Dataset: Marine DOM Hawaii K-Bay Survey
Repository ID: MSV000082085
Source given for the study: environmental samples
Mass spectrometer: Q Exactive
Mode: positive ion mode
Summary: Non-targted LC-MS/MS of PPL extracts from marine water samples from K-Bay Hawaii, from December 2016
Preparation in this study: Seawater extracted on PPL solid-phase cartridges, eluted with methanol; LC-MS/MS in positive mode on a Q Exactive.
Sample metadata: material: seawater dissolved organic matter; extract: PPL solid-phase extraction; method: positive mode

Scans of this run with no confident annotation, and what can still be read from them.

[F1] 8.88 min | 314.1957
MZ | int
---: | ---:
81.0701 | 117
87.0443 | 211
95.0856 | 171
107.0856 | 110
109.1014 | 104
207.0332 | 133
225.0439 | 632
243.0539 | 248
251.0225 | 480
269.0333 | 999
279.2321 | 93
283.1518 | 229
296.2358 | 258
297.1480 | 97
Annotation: Best ion formula, uncertain: C16H28NO5+. The call may need more than this one scan. Much of the strong signal is not assigned to this ion.

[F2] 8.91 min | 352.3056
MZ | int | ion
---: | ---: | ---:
81.0703 | 224 | C6H9+
93.0702 | 97 | C7H9+
115.1118 | 831 | C7H15O+
117.0912 | 431 | C6H13O2+
148.0871 | 180 | 
173.1537 | 999 | C10H21O2+
175.1335 | 197 | C9H19O3+
195.0129 | 440 | 
230.1407 | 681 | 
307.2477 | 760 | C16H35O5+ (loss of C2H7N)
308.2509 | 219 | 
317.2114 | 161 | 
334.2512 | 162 | 
352.3026 | 286 | precursor
Annotation: C18H42NO5+; most likely C18H38O5 as [M+NH4]+. No structure assigned. (p = 0.82).
Structure candidates for C18H38O5 [M+NH4]+, most likely first: 1-[2-[2-[2-(2-ethoxypropoxy)propoxy]propoxy]propoxy]butane, CCCCOCC(C)OCC(C)OCC(C)OCC(C)OCC: 13% | other: 87%

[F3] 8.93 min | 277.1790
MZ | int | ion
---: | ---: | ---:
81.0700 | 239 | C6H9+
93.0700 | 145 | C7H9+
95.0856 | 191 | C7H11+
121.1012 | 154 | C9H13+
137.0597 | 999 | C8H9O2+
171.1378 | 227 | C10H19O2+
213.9228 | 151 | 
235.1699 | 163 | C15H23O2+ (loss of C2H2O)
243.1405 | 312 | 
247.2053 | 287 | 
259.1695 | 144 | C17H23O2+ (loss of H2O)
260.2365 | 541 | 
261.1518 | 689 | 
277.1790 | 724 | precursor
Annotation: [M+H]+ of C17H24O3; best candidate, uncertain: shogaol, CCCCCC=CC(=O)CCc1ccc(O)c(OC)c1. (p = 0.58).
Structure candidates for C17H24O3 [M+H]+, most likely first: shogaol, CCCCCC=CC(=O)CCc1ccc(O)c(OC)c1: 58% | other: 42%

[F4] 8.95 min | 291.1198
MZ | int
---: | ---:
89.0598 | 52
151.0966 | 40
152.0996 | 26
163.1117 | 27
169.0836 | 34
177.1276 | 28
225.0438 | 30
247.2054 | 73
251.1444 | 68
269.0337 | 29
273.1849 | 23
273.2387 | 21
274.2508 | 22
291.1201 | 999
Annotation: Best ion formula, uncertain: C11H19N2O7+. The call may need more than this one scan.

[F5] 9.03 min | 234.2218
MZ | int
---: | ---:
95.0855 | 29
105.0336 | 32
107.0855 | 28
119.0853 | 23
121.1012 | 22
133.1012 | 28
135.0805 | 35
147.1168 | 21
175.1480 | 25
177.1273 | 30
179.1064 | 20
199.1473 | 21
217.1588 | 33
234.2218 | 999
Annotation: Best ion formula, uncertain: C16H28N+. The call may need more than this one scan.

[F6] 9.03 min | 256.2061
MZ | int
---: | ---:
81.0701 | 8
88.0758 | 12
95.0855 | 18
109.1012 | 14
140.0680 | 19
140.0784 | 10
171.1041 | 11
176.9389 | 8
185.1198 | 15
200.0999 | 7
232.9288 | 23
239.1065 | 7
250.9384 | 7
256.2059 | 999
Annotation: Small ions: 109.1012 C8H13+, 95.0855 C7H11+, 81.0701 C6H9+. No confident formula. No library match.

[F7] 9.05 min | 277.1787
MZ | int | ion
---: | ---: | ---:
95.0855 | 106 | C7H11+
107.0855 | 102 | C8H11+
149.0964 | 109 | C10H13O+
157.1015 | 103 | C12H13+
165.0913 | 134 | C10H13O2+
171.1380 | 432 | C10H19O2+
213.9224 | 151 | 
215.1433 | 102 | C15H19O+ (loss of C2H6O2)
217.1221 | 111 | C14H17O2+ (loss of C3H8O)
231.1384 | 295 | C15H19O2+ (loss of C2H6O)
235.1696 | 508 | C15H23O2+ (loss of C2H2O)
259.1328 | 205 | 
260.2371 | 452 | 
277.1782 | 999 | precursor
Annotation: Best ion formula, uncertain: C17H25O3+. (p = 0.84)

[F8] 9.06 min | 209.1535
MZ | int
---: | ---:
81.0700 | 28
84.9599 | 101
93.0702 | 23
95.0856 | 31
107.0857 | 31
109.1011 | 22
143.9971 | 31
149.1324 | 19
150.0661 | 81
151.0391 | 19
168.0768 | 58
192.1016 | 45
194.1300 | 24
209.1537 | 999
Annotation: The ion is C13H21O2+.

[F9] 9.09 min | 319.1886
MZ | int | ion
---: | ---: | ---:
81.0701 | 40 | C6H9+
91.0544 | 77 | C7H7+
95.0856 | 39 | C7H11+
109.1011 | 44 | C8H13+
113.0597 | 141 | C6H9O2+
114.0633 | 105 | 
133.1013 | 193 | C10H13+
145.1015 | 62 | C11H13+
147.1169 | 42 | C11H15+
263.0002 | 154 | 
275.2010 | 73 | C18H27O2+ (loss of CO2)
301.1791 | 40 | C19H25O3+ (loss of H2O)
302.2831 | 115 | 
319.1879 | 999 | precursor
Annotation: Best ion formula, uncertain: C19H27O4+. A better scan would help confirm this. (p = 0.77)

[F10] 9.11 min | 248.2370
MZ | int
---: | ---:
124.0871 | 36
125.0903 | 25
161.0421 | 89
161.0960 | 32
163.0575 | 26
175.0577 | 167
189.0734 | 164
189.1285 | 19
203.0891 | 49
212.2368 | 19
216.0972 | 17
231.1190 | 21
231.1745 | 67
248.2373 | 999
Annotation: No confident formula. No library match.

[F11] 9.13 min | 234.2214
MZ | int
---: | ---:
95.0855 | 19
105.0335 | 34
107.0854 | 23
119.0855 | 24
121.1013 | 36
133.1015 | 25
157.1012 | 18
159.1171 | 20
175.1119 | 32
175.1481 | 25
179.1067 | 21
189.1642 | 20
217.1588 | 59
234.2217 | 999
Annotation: Best ion formula, uncertain: C16H28N+. The call may need more than this one scan.

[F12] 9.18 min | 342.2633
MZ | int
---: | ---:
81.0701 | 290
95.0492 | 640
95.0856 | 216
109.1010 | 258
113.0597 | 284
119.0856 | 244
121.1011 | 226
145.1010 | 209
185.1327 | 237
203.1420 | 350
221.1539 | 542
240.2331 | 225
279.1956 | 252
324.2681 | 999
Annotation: Small ions: 121.1011 C9H13+, 119.0856 C9H11+, 109.1010 C8H13+, 95.0856 C7H11+, 81.0701 C6H9+. No confident formula. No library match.

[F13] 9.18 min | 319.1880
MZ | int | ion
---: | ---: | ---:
81.0701 | 15 | C6H9+
93.0700 | 15 | C7H9+
95.0858 | 17 | C7H11+
107.0858 | 21 | C8H11+
109.0650 | 14 | C7H9O+
109.1014 | 15 | C8H13+
113.0596 | 52 | C6H9O2+
114.0630 | 33 | 
119.0855 | 13 | C9H11+
133.1012 | 50 | C10H13+
135.0804 | 17 | C9H11O+
301.1806 | 19 | C19H25O3+ (loss of H2O)
302.2818 | 25 | 
319.1887 | 999 | precursor
Annotation: Best ion formula, uncertain: C19H27O4+. A better scan would help confirm this. (p = 0.69)

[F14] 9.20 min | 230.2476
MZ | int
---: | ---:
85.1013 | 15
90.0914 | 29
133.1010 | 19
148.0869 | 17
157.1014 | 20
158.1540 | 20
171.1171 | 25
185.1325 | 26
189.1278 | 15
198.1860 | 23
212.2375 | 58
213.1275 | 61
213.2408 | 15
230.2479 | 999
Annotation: C14H32NO+; most likely C14H31NO as [M+H]+. No structure assigned.

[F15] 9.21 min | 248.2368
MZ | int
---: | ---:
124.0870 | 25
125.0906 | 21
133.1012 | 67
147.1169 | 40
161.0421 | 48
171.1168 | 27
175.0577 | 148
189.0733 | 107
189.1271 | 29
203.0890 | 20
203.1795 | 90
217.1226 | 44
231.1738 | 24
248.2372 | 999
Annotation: Neutral losses: C2H7N to 203.1795. Small ions: 147.1169 C11H15+, 133.1012 C10H13+. No confident formula. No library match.

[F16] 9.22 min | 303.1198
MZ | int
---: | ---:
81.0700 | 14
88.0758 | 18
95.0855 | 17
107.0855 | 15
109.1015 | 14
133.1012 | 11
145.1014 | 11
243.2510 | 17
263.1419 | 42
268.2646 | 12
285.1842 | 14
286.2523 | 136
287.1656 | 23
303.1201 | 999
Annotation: C15H20NaO5+; most likely C15H20O5 as [M+Na]+. No structure assigned.

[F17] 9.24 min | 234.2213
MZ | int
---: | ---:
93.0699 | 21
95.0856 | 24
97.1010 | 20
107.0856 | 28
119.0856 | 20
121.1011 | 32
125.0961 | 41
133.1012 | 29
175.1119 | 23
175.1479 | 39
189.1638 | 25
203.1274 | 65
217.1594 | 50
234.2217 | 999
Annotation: Best ion formula, uncertain: C16H28N+. The call may need more than this one scan.

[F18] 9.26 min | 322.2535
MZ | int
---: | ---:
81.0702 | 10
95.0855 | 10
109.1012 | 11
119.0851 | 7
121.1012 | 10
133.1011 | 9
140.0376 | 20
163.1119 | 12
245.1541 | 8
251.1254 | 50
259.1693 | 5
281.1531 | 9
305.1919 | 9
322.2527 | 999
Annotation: Small ions: 133.1011 C10H13+, 121.1012 C9H13+, 119.0851 C9H11+, 109.1012 C8H13+, 95.0855 C7H11+, 81.0702 C6H9+. No confident formula. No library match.

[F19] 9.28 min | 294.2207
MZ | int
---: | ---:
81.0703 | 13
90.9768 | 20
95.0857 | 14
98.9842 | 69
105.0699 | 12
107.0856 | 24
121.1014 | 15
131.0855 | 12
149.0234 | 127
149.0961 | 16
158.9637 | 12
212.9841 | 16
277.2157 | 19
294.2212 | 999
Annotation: Small ions: 131.0855 C10H11+, 121.1014 C9H13+, 107.0856 C8H11+, 105.0699 C8H9+, 95.0857 C7H11+, 81.0703 C6H9+. No confident formula. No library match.

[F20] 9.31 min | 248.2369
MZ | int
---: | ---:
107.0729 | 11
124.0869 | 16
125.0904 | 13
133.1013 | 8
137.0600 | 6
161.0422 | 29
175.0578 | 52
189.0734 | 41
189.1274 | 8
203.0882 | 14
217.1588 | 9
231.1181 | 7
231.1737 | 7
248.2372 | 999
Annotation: Small ions: 133.1013 C10H13+. No confident formula. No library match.

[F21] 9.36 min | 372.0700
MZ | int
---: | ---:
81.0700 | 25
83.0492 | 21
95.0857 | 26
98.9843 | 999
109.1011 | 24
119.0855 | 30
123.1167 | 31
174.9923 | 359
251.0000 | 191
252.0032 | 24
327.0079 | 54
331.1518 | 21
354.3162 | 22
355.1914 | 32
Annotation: No confident formula. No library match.

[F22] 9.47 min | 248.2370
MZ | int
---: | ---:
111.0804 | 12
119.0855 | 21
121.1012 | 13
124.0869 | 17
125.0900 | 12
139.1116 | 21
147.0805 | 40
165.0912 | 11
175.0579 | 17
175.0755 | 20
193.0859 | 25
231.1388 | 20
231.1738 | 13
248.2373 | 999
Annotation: Best ion formula, uncertain: C17H30N+.

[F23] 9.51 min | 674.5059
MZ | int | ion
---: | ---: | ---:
97.0648 | 22 | 
99.0804 | 64 | C6H11O+
101.0961 | 42 | C6H13O+
115.0753 | 183 | C6H11O2+
117.0910 | 999 | C6H13O2+
118.0943 | 60 | 
175.1328 | 452 | C9H19O3+
233.1747 | 146 | C12H25O4+
291.2164 | 52 | C15H31O5+
447.3490 | 84 | 
448.3512 | 24 | 
Annotation: [M+NH4]+ of C33H68O12, probably PPG (11), CC(O)COC(C)COC(C)COC(C)COC(C)COC(C)COC(C)COC(C)COC(C)COC(C)COC(C)CO. Likely class: Organooxygen compounds. (p = 0.71).
Structure candidates for C33H68O12 [M+NH4]+, most likely first: PPG (11), CC(O)COC(C)COC(C)COC(C)COC(C)COC(C)COC(C)COC(C)COC(C)COC(C)COC(C)CO: 71% | other: 29%

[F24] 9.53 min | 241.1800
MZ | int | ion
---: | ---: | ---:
81.0701 | 487 | C6H9+
85.1015 | 342 | C6H13+
95.0855 | 766 | C7H11+
107.0856 | 999 | C8H11+
109.1011 | 771 | C8H13+
121.1012 | 506 | C9H13+
123.1169 | 229 | C9H15+
135.0805 | 551 | 
135.1168 | 340 | C10H15+
149.1327 | 307 | C11H17+ (loss of C3H8O3)
163.0755 | 251 | 
181.1223 | 283 | C11H17O2+ (loss of C3H8O)
191.1787 | 358 | 
223.1697 | 224 | C14H23O2+ (loss of H2O)
Annotation: C14H25O3+; most likely C14H24O3 as [M+H]+. No structure assigned. (p = 0.83)

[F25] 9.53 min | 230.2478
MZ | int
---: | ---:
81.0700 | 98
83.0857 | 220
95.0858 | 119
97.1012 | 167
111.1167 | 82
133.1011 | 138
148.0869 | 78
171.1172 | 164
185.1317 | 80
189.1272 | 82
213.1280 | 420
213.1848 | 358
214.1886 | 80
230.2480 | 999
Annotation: C14H32NO+; most likely C14H31NO as [M+H]+. No structure assigned.

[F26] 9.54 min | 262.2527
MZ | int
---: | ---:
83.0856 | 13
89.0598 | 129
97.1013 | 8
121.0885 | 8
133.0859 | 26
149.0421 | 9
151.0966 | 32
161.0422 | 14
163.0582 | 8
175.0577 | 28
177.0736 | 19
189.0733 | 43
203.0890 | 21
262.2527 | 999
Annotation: Small ions: 97.1013 C7H13+, 83.0856 C6H11+. No confident formula. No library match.

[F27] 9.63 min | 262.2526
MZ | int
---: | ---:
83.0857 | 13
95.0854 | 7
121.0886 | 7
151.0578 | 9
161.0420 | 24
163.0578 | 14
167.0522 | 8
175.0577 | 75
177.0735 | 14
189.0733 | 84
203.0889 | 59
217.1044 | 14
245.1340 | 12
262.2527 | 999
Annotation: Small ions: 95.0854 C7H11+, 83.0857 C6H11+. No confident formula. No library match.

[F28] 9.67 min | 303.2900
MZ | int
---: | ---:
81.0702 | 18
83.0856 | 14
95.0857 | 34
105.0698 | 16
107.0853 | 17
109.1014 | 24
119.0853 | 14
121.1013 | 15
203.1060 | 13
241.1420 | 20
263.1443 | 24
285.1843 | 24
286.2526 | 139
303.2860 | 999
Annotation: Small ions: 95.0857 C7H11+, 83.0856 C6H11+, 81.0702 C6H9+. No confident formula. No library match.

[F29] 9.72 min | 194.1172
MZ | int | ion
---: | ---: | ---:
93.0700 | 20 | 
95.0492 | 696 | C6H7O+ (loss of C5H9NO)
107.0493 | 45 | C7H7O+ (loss of C4H9NO)
121.0284 | 71 | C7H5O2+ (loss of C4H11N)
123.0805 | 110 | C8H11O+ (loss of C3H5NO)
135.0440 | 408 | C8H7O2+ (loss of C3H9N)
135.1168 | 24 | 
136.0475 | 37 | 
139.0389 | 33 | 
149.0598 | 238 | C9H9O2+ (loss of C2H7N)
167.0704 | 999 | 
194.1175 | 741 | precursor
Annotation: The ion is C11H16NO2+. (p = 0.92)
